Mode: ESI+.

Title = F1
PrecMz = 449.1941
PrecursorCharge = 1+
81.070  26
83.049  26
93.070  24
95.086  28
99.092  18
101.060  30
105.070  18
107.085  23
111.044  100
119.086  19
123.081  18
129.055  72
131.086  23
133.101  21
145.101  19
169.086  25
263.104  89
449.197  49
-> Likely formula C22H34O7 ([M+K]+, ion C22H34KO7+). Observed at 9.6 min.
Peaks:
m/z 449.197 C22H34KO7+ precursor
m/z 263.104 C13H20KO3+
m/z 169.086 C9H13O3+
m/z 145.101 C11H13+
m/z 133.101 C10H13+
m/z 131.086 C10H11+
m/z 129.055 C6H9O3+
m/z 123.081 C8H11O+
m/z 119.086 C9H11+
m/z 111.044 C6H7O2+
m/z 107.085 C8H11+
m/z 105.070 C8H9+
m/z 101.060 C5H9O2+
m/z 95.086 C7H11+
m/z 93.070 C7H9+
m/z 83.049 C5H7O+
m/z 81.070 C6H9+

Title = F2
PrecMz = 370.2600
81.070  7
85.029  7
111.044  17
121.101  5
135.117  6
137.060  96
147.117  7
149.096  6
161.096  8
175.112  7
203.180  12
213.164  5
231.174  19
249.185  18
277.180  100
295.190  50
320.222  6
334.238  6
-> Ion formula probably C20H36NO5+. Observed at 9.6 min.
Peaks:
m/z 334.238 C20H32NO3+ (loss of 2 H2O)
m/z 320.222 C19H30NO3+ (loss of CH6O2)
m/z 295.190 C17H27O4+ (loss of C3H9NO)
m/z 277.180 C17H25O3+ (loss of C3H11NO2)
m/z 249.185 C16H25O2+
m/z 203.180 C15H23+
m/z 175.112 C12H15O+
m/z 161.096 C11H13O+
m/z 149.096 C10H13O+
m/z 147.117 C11H15+
m/z 137.060 C8H9O2+
m/z 135.117 C10H15+
m/z 121.101 C9H13+
m/z 111.044 C6H7O2+
m/z 85.029 C4H5O2+
m/z 81.070 C6H9+

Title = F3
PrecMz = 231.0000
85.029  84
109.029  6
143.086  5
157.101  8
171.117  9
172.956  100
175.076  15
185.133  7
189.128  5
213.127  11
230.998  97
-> Likely formula C10H8Cl2O2 ([M+H]+, ion C10H9Cl2O2+). Observed at 9.3 min.
Peaks:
m/z 230.998 C10H9Cl2O2+ precursor
m/z 172.956 C7H3Cl2O+ (loss of C3H6O)
m/z 109.029 C6H5O2+
m/z 85.029 C4H5O2+
Possible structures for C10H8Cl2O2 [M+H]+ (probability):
1-(2,4-dichlorophenyl)butane-1,3-dione, CC(=O)CC(=O)c1ccc(Cl)cc1Cl (6%)
1-(2,6-dichlorophenyl)butane-1,3-dione, CC(=O)CC(=O)c1c(Cl)cccc1Cl (5%)
none of these (89%)

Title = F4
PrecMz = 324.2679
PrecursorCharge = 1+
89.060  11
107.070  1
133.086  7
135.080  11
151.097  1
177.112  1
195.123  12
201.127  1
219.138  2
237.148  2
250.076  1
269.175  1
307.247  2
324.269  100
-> By mass alone: 107.070 C4H11O3+, 89.060 C4H9O2+. Commonly read as 89.060 (polyethylene glycol unit), though other structures fit. No confident formula. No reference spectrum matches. Observed at 9.5 min.

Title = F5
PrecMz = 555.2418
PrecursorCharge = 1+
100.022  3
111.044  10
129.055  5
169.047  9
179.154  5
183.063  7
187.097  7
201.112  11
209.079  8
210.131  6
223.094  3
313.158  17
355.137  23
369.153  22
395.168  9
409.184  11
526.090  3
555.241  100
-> Ion formula probably C25H40NaO12+. Observed at 9.4 min.
Peaks:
m/z 555.241 C25H40NaO12+ precursor
m/z 409.184 C19H30NaO8+
m/z 395.168 C18H28NaO8+
m/z 369.153 C16H26NaO8+
m/z 355.137 C15H24NaO8+
m/z 223.094 C10H16NaO4+
m/z 209.079 C9H14NaO4+
m/z 201.112 C10H17O4+
m/z 187.097 C9H15O4+
m/z 183.063 C7H12NaO4+
m/z 169.047 C6H10NaO4+
m/z 129.055 C6H9O3+
m/z 111.044 C6H7O2+

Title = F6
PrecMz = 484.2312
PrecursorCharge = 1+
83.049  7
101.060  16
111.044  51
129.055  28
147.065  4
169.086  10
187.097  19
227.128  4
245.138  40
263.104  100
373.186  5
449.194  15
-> Neutral losses: H2O + NH3 to 449.194. By mass alone: 129.055 C6H9O3+, 111.044 C6H7O2+, 101.060 C5H9O2+, 83.049 C5H7O+. Formula candidates: C20H39NO10P+ 0.35. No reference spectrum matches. Observed at 9.5 min.

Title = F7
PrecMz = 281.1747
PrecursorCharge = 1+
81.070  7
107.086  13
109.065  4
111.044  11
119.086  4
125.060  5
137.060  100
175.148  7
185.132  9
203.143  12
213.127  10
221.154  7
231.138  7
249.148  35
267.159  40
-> Likely formula C16H24O4 ([M+H]+, ion C16H25O4+). Observed at 9.2 min.
Peaks:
m/z 267.159 C15H23O4+ (loss of CH2)
m/z 249.148 C15H21O3+ (loss of CH4O)
m/z 231.138 C15H19O2+ (loss of CH6O2)
m/z 221.154 C14H21O2+ (loss of C2H4O2)
m/z 213.127 C15H17O+ (loss of CH8O3)
m/z 203.143 C14H19O+ (loss of C2H6O3)
m/z 185.132 C14H17+ (loss of C2H8O4)
m/z 175.148 C13H19+
m/z 137.060 C8H9O2+
m/z 125.060 C7H9O2+
m/z 119.086 C9H11+
m/z 111.044 C6H7O2+
m/z 109.065 C7H9O+
m/z 107.086 C8H11+
m/z 81.070 C6H9+

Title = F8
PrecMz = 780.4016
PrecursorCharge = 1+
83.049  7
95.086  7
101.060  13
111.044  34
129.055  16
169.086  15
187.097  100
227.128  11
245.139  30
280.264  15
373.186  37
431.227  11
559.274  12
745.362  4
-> Likely formula C36H58O17 ([M+NH4]+, ion C36H62NO17+). Observed at 9.7 min.
Peaks:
m/z 745.362 C36H57O16+ (loss of H2O + NH3)
m/z 559.274 C27H43O12+
m/z 431.227 C21H35O9+
m/z 373.186 C18H29O8+
m/z 280.264 C18H34NO+
m/z 245.139 C12H21O5+
m/z 227.128 C12H19O4+
m/z 187.097 C9H15O4+
m/z 169.086 C9H13O3+
m/z 129.055 C6H9O3+
m/z 111.044 C6H7O2+
m/z 101.060 C5H9O2+
m/z 95.086 C7H11+
m/z 83.049 C5H7O+

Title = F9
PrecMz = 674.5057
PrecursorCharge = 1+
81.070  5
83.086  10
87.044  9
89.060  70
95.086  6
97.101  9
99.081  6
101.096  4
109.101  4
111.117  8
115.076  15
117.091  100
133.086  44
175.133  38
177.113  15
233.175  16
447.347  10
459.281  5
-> [M+NH4]+ of C33H68O12; probably PPG (11), CC(O)COC(C)COC(C)COC(C)COC(C)COC(C)COC(C)COC(C)COC(C)COC(C)COC(C)CO or a near isomer. Likely class: Organooxygen compounds. Observed at 9.6 min.
Peaks:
m/z 459.281 C20H43O11+
m/z 233.175 C12H25O4+
m/z 177.113 C8H17O4+
m/z 175.133 C9H19O3+
m/z 133.086 C6H13O3+
m/z 117.091 C6H13O2+
m/z 115.076 C6H11O2+
m/z 111.117 C8H15+
m/z 109.101 C8H13+
m/z 101.096 C6H13O+
m/z 99.081 C6H11O+
m/z 97.101 C7H13+
m/z 95.086 C7H11+
m/z 89.060 C4H9O2+
m/z 87.044 C4H7O2+
m/z 83.086 C6H11+
m/z 81.070 C6H9+
Possible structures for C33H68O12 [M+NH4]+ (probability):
PPG (11), CC(O)COC(C)COC(C)COC(C)COC(C)COC(C)COC(C)COC(C)COC(C)COC(C)COC(C)CO (49%)
none of these (51%)

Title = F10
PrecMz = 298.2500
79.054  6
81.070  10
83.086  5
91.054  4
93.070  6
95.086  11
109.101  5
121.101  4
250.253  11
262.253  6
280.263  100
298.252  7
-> By mass alone: 95.086 C7H11+, 93.070 C7H9+, 83.086 C6H11+, 81.070 C6H9+, 79.054 C6H7+. No confident formula. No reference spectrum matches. Observed at 9.6 min.

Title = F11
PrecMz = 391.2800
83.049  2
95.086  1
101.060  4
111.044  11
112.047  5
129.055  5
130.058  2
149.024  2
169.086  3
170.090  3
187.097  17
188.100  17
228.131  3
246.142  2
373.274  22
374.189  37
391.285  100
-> By mass alone: 169.086 C9H13O3+, 129.055 C6H9O3+, 111.044 C6H7O2+, 101.060 C5H9O2+, 83.049 C5H7O+. No confident formula. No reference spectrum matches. Observed at 9.1 min.

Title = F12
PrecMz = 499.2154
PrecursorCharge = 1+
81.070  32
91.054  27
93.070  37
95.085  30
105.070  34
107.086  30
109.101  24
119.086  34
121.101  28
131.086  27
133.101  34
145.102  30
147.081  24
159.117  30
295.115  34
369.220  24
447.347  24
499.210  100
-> By mass alone: 159.117 C12H15+, 145.102 C11H13+, 133.101 C10H13+, 131.086 C10H11+, 121.101 C9H13+, 119.086 C9H11+, 109.101 C8H13+, 107.086 C8H11+, 105.070 C8H9+, 95.085 C7H11+, 93.070 C7H9+, 91.054 C7H7+, 81.070 C6H9+. Commonly read as 91.054 (benzyl or tropylium), though other structures fit. Formula candidates: C28H35O6S+ 0.15; C22H36NaO11+ 0.13. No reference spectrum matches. Observed at 9.2 min.

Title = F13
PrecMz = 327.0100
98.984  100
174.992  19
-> Ion formula probably C9H19Cl3O4P+. Observed at 9.3 min.
Possible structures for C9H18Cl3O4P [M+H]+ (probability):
Tris(2-chloropropyl) phosphate, CC(Cl)COP(=O)(OCC(C)Cl)OCC(C)Cl (39%)
Tris(1-chloro-2-propyl)phosphate, CC(CCl)OP(=O)(OC(C)CCl)OC(C)CCl (17%)
bis(1-chloropropan-2-yl) 2-chloropropyl phosphate, CC(Cl)COP(=O)(OC(C)CCl)OC(C)CCl (6%)
1-chloropropan-2-yl bis(2-chloropropyl) phosphate, CC(Cl)COP(=O)(OCC(C)Cl)OC(C)CCl (4%)
Tris(3-chloropropyl) phosphate, O=P(OCCCCl)(OCCCCl)OCCCCl (4%)
none of these (30%)

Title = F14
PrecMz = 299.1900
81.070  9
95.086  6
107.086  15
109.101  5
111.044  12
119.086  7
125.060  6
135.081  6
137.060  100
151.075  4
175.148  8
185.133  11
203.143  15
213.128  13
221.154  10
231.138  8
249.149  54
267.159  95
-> By mass alone: 135.081 C9H11O+, 119.086 C9H11+, 109.101 C8H13+, 107.086 C8H11+, 95.086 C7H11+, 81.070 C6H9+. No confident formula. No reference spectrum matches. Observed at 9.3 min.

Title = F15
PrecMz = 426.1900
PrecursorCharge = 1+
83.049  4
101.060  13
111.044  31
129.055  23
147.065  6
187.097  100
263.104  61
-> Ion formula probably C18H33ClNO8+. Another ion of the same compound would help confirm this. Observed at 9.2 min.
Peaks:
m/z 263.104 C12H20ClO4+
m/z 187.097 C9H15O4+
m/z 147.065 C6H11O4+
m/z 129.055 C6H9O3+
m/z 111.044 C6H7O2+
m/z 101.060 C5H9O2+
m/z 83.049 C5H7O+

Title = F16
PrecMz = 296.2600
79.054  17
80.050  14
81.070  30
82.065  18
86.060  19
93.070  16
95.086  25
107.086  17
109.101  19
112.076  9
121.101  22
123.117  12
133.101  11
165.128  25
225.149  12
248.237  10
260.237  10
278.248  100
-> A weak lead: SPB 18:3;O2, C18H33NO2, [M+H]+. Observed at 9.4 min.
Peaks:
m/z 278.248 C18H32NO+ (loss of H2O)
m/z 260.237 C18H30N+ (loss of 2 H2O)
m/z 248.237 C17H30N+ (loss of CH4O2)
m/z 165.128 C11H17O+
m/z 133.101 C10H13+
m/z 123.117 C9H15+
m/z 121.101 C9H13+
m/z 112.076 C6H10NO+
m/z 109.101 C8H13+
m/z 107.086 C8H11+
m/z 95.086 C7H11+
m/z 93.070 C7H9+
m/z 86.060 C4H8NO+
m/z 82.065 C5H8N+
m/z 81.070 C6H9+
m/z 80.050 C5H6N+
m/z 79.054 C6H7+

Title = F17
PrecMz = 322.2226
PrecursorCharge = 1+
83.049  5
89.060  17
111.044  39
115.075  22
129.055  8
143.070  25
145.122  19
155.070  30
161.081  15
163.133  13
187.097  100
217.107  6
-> The ion is C15H32NO6+. Observed at 9.3 min.
Peaks:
m/z 163.133 C8H19O3+
m/z 161.081 C7H13O4+
m/z 155.070 C8H11O3+
m/z 145.122 C8H17O2+
m/z 143.070 C7H11O3+
m/z 129.055 C6H9O3+
m/z 115.075 C6H11O2+
m/z 111.044 C6H7O2+
m/z 89.060 C4H9O2+
m/z 83.049 C5H7O+

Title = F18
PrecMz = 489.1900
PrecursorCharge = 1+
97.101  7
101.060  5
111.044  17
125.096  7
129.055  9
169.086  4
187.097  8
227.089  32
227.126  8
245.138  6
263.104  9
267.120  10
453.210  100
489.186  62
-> By mass alone: 129.055 C6H9O3+, 125.096 C8H13O+, 111.044 C6H7O2+, 97.101 C7H13+. No confident formula. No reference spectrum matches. Observed at 9.5 min.

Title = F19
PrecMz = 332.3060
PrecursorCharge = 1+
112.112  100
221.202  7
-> Ion formula probably C21H38N3+. Observed at 9.4 min.
Peaks:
m/z 221.202 C14H25N2+
m/z 112.112 C7H14N+

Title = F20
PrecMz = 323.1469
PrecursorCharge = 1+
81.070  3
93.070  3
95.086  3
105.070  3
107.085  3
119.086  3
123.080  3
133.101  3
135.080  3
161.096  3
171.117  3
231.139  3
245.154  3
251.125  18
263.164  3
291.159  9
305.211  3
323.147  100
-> Ion formula probably C15H24NaO6+. A better scan would help confirm this. Observed at 9.4 min.
Peaks:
m/z 323.147 C15H24NaO6+ precursor
m/z 251.125 C12H20NaO4+ (loss of C3H4O2)
m/z 231.139 C15H19O2+ (loss of H5NaO4)
m/z 171.117 C13H15+
m/z 161.096 C11H13O+
m/z 135.080 C9H11O+
m/z 133.101 C10H13+
m/z 123.080 C8H11O+
m/z 119.086 C9H11+
m/z 107.085 C8H11+
m/z 105.070 C8H9+
m/z 95.086 C7H11+
m/z 93.070 C7H9+
m/z 81.070 C6H9+

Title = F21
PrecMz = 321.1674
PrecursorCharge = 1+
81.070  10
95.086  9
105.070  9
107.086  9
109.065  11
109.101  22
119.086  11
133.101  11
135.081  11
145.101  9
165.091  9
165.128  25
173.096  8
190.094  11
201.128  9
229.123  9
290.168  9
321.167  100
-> Ion formula probably C16H26NaO5+. A better scan would help confirm this. Observed at 9.3 min.
Peaks:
m/z 321.167 C16H26NaO5+ precursor
m/z 229.123 C15H17O2+ (loss of CH9NaO3)
m/z 201.128 C14H17O+
m/z 173.096 C12H13O+
m/z 165.128 C11H17O+
m/z 165.091 C10H13O2+
m/z 145.101 C11H13+
m/z 135.081 C9H11O+
m/z 133.101 C10H13+
m/z 119.086 C9H11+
m/z 109.101 C8H13+
m/z 109.065 C7H9O+
m/z 107.086 C8H11+
m/z 105.070 C8H9+
m/z 95.086 C7H11+
m/z 81.070 C6H9+

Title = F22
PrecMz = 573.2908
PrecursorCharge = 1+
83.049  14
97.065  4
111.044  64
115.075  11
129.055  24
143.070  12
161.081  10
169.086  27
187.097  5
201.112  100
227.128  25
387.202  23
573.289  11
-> Ion formula probably C28H45O12+. Another ion of the same compound would help confirm this. Observed at 9.7 min.
Peaks:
m/z 573.289 C28H45O12+ precursor
m/z 387.202 C19H31O8+
m/z 227.128 C12H19O4+
m/z 201.112 C10H17O4+
m/z 187.097 C9H15O4+
m/z 169.086 C9H13O3+
m/z 161.081 C7H13O4+
m/z 143.070 C7H11O3+
m/z 129.055 C6H9O3+
m/z 115.075 C6H11O2+
m/z 111.044 C6H7O2+
m/z 97.065 C6H9O+
m/z 83.049 C5H7O+

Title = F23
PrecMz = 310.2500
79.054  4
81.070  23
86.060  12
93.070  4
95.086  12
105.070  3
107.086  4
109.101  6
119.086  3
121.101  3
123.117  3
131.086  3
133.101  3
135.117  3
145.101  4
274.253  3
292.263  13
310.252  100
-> By mass alone: 145.101 C11H13+, 135.117 C10H15+, 133.101 C10H13+, 131.086 C10H11+, 123.117 C9H15+, 121.101 C9H13+, 119.086 C9H11+, 109.101 C8H13+, 107.086 C8H11+, 105.070 C8H9+, 95.086 C7H11+, 93.070 C7H9+, 86.060 C4H8NO+, 81.070 C6H9+, 79.054 C6H7+. No confident formula. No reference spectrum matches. Observed at 9.6 min.

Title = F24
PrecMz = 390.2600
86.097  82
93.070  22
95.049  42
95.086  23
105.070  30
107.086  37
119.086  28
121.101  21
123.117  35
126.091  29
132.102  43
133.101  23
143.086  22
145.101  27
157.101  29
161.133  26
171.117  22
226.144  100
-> Formula candidates: C18H36N3O6+ 0.58. Top candidate: [M+H]+ of C18H35N3O6. If C18H36N3O6+: main product ions: 226.144 C12H20NO3+, 171.117 C13H15+, 161.133 C12H17+, 157.101 C12H13+, 145.101 C11H13+, 143.086 C11H11+, 133.101 C10H13+, 132.102 C6H14NO2+, 126.091 C7H12NO+, 123.117 C9H15+, 121.101 C9H13+, 119.086 C9H11+, 107.086 C8H11+, 105.070 C8H9+, 95.086 C7H11+, 95.049 C6H7O+, 93.070 C7H9+, 86.097 C5H12N+. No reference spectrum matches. Observed at 9.6 min.

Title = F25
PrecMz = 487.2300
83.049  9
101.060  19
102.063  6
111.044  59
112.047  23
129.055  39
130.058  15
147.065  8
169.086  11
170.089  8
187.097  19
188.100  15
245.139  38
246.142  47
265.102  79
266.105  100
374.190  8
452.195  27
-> By mass alone: 147.065 C6H11O4+, 129.055 C6H9O3+, 111.044 C6H7O2+, 101.060 C5H9O2+, 83.049 C5H7O+. No confident formula. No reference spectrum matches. Observed at 9.5 min.

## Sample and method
Source given for the study: environmental samples
Acquired on: Q Exactive
Preparation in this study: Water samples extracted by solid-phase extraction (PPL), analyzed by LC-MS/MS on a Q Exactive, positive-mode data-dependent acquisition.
Extract: solid-phase extraction (PPL)
Setting: coral reef, Moorea
Material: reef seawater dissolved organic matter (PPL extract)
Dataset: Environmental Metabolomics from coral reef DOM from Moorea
